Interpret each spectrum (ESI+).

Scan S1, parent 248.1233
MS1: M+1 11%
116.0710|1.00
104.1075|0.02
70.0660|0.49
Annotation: Tentative composition C9H18N3O5+. Likely class: Carboxylic acids and derivatives. Estimated probability 0.74. Elutes at 566 s.
Fragment ions: 116.0710 C5H10NO2+ | 70.0660 C4H8N+

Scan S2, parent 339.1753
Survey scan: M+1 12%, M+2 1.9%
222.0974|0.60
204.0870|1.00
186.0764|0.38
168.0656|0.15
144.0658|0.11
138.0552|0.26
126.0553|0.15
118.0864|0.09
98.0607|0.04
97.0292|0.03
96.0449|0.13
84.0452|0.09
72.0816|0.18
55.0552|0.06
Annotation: Small ions: 144.0658 C6H10NO3+, 126.0553 C6H8NO2+, 118.0864 C5H12NO2+, 96.0449 C5H6NO+, 84.0452 C4H6NO+, 72.0816 C4H10N+, 55.0552 C4H7+. Formula candidates: C13H27N2O8+ (score 0.20, explains 96%). Elutes at 548 s.

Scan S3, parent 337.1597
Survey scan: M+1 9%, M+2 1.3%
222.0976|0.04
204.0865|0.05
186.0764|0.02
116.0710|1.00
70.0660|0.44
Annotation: Tentative composition C13H25N2O8+. Estimated probability 0.60. Elutes at 576 s.
Fragment ions: 222.0976 C8H16NO6+ | 204.0865 C8H14NO5+ | 116.0710 C5H10NO2+ | 70.0660 C4H8N+
Ranked candidates for C13H24N2O8 [M+H]+: 43% CC(=O)NC1C(O)OC(CO)C(O)C1OC(C)CNCC(=O)O | 57% other

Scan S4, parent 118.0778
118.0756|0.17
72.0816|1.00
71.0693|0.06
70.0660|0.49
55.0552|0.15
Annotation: Small ions: 55.0552 C4H7+. The spectrum may be mixed. Elutes at 564 s.

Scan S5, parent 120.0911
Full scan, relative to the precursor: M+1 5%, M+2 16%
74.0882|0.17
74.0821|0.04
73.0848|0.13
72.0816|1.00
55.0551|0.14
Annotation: Small ions: 72.0816 C4H10N+, 55.0551 C4H7+. Elutes at 548 s.

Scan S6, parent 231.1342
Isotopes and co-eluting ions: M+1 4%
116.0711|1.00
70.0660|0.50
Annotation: The ion is C10H19N2O4+. Likely class: Carboxylic acids and derivatives. Estimated probability 1.00. Elutes at 562 s.
Fragment ions: 116.0711 C5H10NO2+ | 70.0660 C4H8N+

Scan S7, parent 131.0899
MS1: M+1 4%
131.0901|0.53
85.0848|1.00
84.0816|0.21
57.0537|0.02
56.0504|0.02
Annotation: The ion is C6H12NO2+. The selected precursor is its M+1 isotope peak. Elutes at 537 s.

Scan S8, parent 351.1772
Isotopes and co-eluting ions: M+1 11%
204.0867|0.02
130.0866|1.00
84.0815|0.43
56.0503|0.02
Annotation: Formula candidates: C14H27N2O8+ (score 0.69, explains 100%). Top candidate: [M+H]+ of C14H26N2O8. Under C14H27N2O8+: fragments: 130.0866 C6H12NO2+, 84.0815 C5H10N+. Elutes at 536 s.

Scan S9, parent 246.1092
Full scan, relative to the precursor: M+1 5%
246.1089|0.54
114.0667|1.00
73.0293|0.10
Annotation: Tentative composition C9H16N3O5+. Estimated probability 0.84. Elutes at 565 s.
Fragment ions: 246.1089 C9H16N3O5+ (precursor) | 114.0667 C4H8N3O+ | 73.0293 C3H5O2+

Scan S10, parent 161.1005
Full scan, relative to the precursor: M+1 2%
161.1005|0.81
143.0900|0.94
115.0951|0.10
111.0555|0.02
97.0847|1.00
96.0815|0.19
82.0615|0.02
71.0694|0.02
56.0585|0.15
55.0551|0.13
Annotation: The ion is C7H14NO3+. The selected precursor is its M+1 isotope peak. Elutes at 529 s.

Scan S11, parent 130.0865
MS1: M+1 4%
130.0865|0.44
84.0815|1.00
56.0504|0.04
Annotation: [M+H]+ of C6H11NO2; best candidate, uncertain: Pipecolic acid, O=C(O)C1CCCCN1. Likely class: Carboxylic acids and derivatives. Estimated probability 0.67. Elutes at 555 s.
Fragment ions: 130.0865 C6H12NO2+ (precursor) | 84.0815 C5H10N+
Ranked candidates for C6H11NO2 [M+H]+: 67% Pipecolic acid, O=C(O)C1CCCCN1 | 33% other

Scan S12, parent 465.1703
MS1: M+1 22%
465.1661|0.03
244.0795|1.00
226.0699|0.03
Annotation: Tentative composition C16H30N2NaO12+. Estimated probability 0.81. Elutes at 531 s.
Fragment ions: 465.1661 C16H30N2NaO12+ (precursor) | 244.0795 C8H15NNaO6+

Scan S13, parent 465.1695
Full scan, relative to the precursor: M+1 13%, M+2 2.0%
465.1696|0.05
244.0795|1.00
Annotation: Tentative composition C16H30N2NaO12+. Estimated probability 0.81. Elutes at 519 s.
Fragment ions: 465.1696 C16H30N2NaO12+ (precursor) | 244.0795 C8H15NNaO6+

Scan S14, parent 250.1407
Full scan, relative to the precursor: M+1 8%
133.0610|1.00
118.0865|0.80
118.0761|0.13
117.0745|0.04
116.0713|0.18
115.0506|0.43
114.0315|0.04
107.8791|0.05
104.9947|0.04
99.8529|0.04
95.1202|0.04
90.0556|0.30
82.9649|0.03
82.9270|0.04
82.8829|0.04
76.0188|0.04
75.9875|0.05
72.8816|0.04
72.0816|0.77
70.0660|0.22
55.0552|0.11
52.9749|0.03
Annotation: Small ions: 118.0865 C5H12NO2+, 116.0713 C5H10NO2+, 115.0506 C4H7N2O2+, 90.0556 C3H8NO2+, 72.0816 C4H10N+, 70.0660 C4H8N+, 55.0552 C4H7+. Commonly read as 70.0660 (proline immonium), though other structures fit. Formula candidates: C9H20N3O5+ (score 0.24, explains 72%). Elutes at 558 s.

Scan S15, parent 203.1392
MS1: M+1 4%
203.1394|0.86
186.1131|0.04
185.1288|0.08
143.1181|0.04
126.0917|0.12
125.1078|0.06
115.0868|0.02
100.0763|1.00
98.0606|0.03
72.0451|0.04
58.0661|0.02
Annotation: [M+H]+ of C9H18N2O3; best candidate, uncertain: N-Acetylisoputreanine, CC(=O)NCCCNCCCC(=O)O. Likely class: Carboxylic acids and derivatives. Estimated probability 0.68. Elutes at 561 s.
Fragment ions: 203.1394 C9H19N2O3+ (precursor) | 186.1131 C9H16NO3+ | 185.1288 C9H17N2O2+ | 143.1181 C7H15N2O+ | 126.0917 C7H12NO+ | 125.1078 C7H13N2+ | 100.0763 C5H10NO+ | 72.0451 C3H6NO+
Ranked candidates for C9H18N2O3 [M+H]+: 68% N-Acetylisoputreanine, CC(=O)NCCCNCCCC(=O)O | 32% other

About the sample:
Organism or sample type: Homo sapiens
Instrument: Thermo Q Exactive HF hybrid Orbitrap
Material: feces
Clinical group: not peanut allergic (tolerant)
Time: infancy
Sample: chromatography: HILIC; SeQuant ZIC-pHILIC (150 x 2.1 mm,5um); allergic infant: Tolerant infant
Data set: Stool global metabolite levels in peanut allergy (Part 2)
